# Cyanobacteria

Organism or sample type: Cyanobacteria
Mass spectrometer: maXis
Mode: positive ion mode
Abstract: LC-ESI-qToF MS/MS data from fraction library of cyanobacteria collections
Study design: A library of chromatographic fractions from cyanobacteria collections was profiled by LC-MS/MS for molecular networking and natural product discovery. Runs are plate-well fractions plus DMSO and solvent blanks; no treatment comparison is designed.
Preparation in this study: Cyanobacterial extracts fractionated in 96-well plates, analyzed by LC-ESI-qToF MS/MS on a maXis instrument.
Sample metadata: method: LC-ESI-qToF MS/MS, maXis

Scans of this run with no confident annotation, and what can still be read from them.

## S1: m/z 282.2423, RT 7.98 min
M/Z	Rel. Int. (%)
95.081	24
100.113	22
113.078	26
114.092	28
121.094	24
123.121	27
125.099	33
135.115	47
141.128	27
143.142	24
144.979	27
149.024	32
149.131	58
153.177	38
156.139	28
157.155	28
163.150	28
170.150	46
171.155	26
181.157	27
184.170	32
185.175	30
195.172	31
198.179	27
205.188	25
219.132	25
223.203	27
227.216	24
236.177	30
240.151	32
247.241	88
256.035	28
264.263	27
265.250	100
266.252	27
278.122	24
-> Best ion formula, uncertain: C17H32NO2+.

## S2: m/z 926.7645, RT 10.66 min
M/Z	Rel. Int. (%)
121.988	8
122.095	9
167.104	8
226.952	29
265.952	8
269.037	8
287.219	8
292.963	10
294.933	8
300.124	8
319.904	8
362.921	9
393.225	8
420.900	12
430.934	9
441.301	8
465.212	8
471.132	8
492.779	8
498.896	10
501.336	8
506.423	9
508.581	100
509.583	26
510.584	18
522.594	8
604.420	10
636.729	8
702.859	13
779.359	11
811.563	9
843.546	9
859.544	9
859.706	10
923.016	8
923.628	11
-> Best ion formula, uncertain: C61H100NO5+. Another ion of the same compound would help confirm this.

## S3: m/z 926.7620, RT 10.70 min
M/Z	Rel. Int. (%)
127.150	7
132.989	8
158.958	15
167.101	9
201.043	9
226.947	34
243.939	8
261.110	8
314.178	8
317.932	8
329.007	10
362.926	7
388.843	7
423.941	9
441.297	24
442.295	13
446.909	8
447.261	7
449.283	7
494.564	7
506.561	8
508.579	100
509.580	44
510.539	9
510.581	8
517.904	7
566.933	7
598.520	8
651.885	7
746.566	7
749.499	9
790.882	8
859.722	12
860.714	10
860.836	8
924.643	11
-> Best ion formula, uncertain: C61H100NO5+. Another ion of the same compound would help confirm this. Confidence 0.58.
Annotated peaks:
860.714 = C56H94NO5+ (loss of C5H6)
746.566 = C48H76NO5+
598.520 = C39H68NO3+
508.579 = C35H74N+
506.561 = C35H72N+
494.564 = C34H72N+
449.283 = C33H37O+
442.295 = C27H40NO4+
441.297 = C28H41O4+
314.178 = C19H24NO3+
261.110 = C15H17O4+

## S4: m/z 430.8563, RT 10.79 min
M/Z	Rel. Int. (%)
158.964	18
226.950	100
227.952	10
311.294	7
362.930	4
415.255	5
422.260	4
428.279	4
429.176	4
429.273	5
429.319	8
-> Reads as inorganic or metal-containing ion. A better scan would help confirm this. Confidence 0.70.

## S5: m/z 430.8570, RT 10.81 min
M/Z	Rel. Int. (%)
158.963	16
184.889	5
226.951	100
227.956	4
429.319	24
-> Reads as inorganic or metal-containing ion. A better scan would help confirm this. Confidence 0.66.

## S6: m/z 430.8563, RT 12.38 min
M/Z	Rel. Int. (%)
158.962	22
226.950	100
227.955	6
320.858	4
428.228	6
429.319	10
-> Reads as inorganic or metal-containing ion. Confidence 0.80.

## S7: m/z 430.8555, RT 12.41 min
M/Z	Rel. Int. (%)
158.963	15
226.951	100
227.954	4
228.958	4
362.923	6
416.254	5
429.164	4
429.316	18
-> Reads as inorganic or metal-containing ion. Confidence 0.80.
